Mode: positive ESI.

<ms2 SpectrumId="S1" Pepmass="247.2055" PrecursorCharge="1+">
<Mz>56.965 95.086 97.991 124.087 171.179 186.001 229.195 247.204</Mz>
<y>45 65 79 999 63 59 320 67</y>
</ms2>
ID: The ion is C17H27O+. This scan alone may not settle the call. RT 7.1 min.

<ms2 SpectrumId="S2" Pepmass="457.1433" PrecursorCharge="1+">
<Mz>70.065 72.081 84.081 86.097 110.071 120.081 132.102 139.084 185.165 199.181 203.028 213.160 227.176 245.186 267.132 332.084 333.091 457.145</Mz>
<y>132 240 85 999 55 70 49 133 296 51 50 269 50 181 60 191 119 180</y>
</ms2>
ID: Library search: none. No confident formula. Small ions: 120.081 C8H10N+, 86.097 C5H12N+, 84.081 C5H10N+, 72.081 C4H10N+, 70.065 C4H8N+. RT 3.4 min.

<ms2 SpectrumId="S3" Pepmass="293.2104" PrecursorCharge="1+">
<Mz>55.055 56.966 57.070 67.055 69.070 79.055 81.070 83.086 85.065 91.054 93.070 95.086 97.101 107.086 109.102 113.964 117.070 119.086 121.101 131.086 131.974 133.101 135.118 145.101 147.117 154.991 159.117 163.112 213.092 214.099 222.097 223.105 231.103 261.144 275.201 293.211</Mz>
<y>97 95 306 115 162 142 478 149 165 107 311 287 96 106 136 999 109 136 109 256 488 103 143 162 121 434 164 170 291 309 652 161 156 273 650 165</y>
<label>"C4H7+" "" "C4H9+" "C5H7+" "C5H9+" "C6H7+" "C6H9+" "C6H11+" "C5H9O+" "C7H7+" "C7H9+" "C7H11+" "C7H13+" "C8H11+" "C8H13+" "" "C9H9+" "C9H11+" "C9H13+" "C10H11+" "" "C10H13+" "C10H15+" "C11H13+" "C11H15+" "" "C12H15+" "C11H15O+" "" "" "" "" "" "" "C18H27O2+ (H2O lost)" "C18H29O3+ precursor"</label>
</ms2>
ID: Tentative composition C18H29O3+. Confidence 0.84. RT 4.8 min.

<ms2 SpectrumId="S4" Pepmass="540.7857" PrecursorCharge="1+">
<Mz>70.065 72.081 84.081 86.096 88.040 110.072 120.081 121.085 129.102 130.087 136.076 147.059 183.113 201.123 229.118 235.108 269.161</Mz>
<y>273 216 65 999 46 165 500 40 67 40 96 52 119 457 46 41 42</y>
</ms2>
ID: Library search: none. No confident formula. Small ions: 136.076 C8H10NO+, 129.102 C6H13N2O+, 120.081 C8H10N+, 86.096 C5H12N+, 84.081 C5H10N+, 72.081 C4H10N+, 70.065 C4H8N+. RT 3.6 min.

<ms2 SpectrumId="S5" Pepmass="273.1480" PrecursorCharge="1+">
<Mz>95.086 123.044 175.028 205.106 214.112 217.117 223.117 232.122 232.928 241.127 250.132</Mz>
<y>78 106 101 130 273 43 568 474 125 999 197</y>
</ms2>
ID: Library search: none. No confident formula. Small ions: 123.044 C7H7O2+, 95.086 C7H11+. RT 3.9 min.

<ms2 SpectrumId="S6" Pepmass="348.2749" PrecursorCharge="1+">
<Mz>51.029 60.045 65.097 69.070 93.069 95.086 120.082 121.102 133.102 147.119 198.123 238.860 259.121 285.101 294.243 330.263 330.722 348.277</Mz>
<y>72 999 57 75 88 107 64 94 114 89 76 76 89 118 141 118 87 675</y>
<label>"" "C2H6NO+" "" "C5H9+" "C7H9+" "C7H11+" "" "C9H13+" "C10H13+" "" "" "" "" "" "C18H32NO2+ (3 H2O lost)" "C18H36NO4+ (H2O lost)" "" "C18H38NO5+ precursor"</label>
</ms2>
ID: Tentative composition C18H38NO5+. Confidence 0.74. RT 4.2 min.
Ranked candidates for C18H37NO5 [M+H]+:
- OCCCCCCCCCCCCC(O)C1NC(CO)C(O)C1O (0.29)
- OCCCCC(O)CCCCCCCCC1NC(CO)C(O)C1O (0.07)
- 17-aminooctadec-14-ene-1,1,1,16,18-pentol, NC(CO)C(O)C=CCCCCCCCCCCCCC(O)(O)O (0.06)
- Broussonetine M, OCCCC(O)CCCCCCCCCC1NC(CO)C(O)C1O (0.04)
- not listed (0.54)

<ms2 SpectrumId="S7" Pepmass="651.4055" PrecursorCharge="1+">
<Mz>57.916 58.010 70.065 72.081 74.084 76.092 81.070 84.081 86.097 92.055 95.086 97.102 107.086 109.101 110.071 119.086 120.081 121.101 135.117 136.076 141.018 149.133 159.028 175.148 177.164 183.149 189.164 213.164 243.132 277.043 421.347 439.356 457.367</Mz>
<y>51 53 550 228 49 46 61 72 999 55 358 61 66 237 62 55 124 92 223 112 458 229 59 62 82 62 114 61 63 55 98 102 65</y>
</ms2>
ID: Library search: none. No confident formula. Small ions: 149.133 C11H17+, 135.117 C10H15+, 121.101 C9H13+, 120.081 C8H10N+, 119.086 C9H11+, 109.101 C8H13+, 107.086 C8H11+, 95.086 C7H11+, 86.097 C5H12N+, 84.081 C5H10N+, 81.070 C6H9+, 72.081 C4H10N+, 70.065 C4H8N+. RT 3.8 min.

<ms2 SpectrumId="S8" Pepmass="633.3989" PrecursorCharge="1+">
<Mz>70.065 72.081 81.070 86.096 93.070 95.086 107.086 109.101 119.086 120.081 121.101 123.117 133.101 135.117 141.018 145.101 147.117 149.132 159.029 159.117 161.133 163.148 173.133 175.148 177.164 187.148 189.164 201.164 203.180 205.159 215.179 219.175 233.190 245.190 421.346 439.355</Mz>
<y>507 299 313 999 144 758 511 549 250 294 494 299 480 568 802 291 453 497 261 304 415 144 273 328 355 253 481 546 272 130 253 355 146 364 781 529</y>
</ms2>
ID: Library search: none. No confident formula. Small ions: 173.133 C13H17+, 163.148 C12H19+, 161.133 C12H17+, 159.117 C12H15+, 149.132 C11H17+, 147.117 C11H15+, 145.101 C11H13+, 135.117 C10H15+, 133.101 C10H13+, 123.117 C9H15+, 121.101 C9H13+, 120.081 C8H10N+, 119.086 C9H11+, 109.101 C8H13+, 107.086 C8H11+, 95.086 C7H11+, 93.070 C7H9+, 86.096 C5H12N+, 81.070 C6H9+, 72.081 C4H10N+, 70.065 C4H8N+. RT 3.8 min.

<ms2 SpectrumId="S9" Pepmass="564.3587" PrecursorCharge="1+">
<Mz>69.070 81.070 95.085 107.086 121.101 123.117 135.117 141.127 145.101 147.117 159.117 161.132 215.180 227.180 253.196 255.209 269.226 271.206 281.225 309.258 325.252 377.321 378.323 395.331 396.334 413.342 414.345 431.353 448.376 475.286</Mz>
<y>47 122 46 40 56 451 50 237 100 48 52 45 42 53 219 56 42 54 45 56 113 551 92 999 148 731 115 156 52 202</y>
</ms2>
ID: Ion C28H54NO8S+, likely [M+NH4]+ of C28H50O8S; structure open. RT 4.9 min.

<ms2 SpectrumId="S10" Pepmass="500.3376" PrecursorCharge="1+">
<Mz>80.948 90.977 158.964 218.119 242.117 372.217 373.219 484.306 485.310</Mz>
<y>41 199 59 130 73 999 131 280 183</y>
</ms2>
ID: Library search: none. Tentative formulas, best first: C30H46NO5+ (score 0.45, explains 44%). RT 7.9 min.
